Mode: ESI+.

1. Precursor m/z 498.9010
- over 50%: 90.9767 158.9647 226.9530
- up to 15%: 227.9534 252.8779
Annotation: Likely salt cluster ion: C7H3O10F6Na6+. Confidence 0.96. Elutes at 739 s.

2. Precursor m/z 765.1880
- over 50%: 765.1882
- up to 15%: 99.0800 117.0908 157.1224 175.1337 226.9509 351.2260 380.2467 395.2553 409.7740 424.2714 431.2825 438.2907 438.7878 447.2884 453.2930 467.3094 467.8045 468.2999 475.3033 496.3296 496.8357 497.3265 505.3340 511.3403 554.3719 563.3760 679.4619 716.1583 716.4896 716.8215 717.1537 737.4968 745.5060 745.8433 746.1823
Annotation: Tentative composition C32H38NaO20+. Elutes at 715 s.

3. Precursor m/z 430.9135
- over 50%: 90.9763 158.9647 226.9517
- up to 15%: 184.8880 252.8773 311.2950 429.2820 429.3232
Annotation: Reads as inorganic or metal-containing ion. Confidence 0.80. Elutes at 737 s.

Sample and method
Organism: Rattus norvegicus
MS platform: impact
Study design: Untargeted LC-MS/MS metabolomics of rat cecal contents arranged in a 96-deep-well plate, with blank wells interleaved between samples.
Preparation in this study: Cecal contents weighed and extracted with added solvent in deep-well plate; C18 reversed-phase UHPLC, Bruker maXis Impact, positive mode LC-MS/MS.
Sample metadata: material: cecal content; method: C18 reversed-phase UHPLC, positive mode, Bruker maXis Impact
Keywords: GNPS, Metabolomics
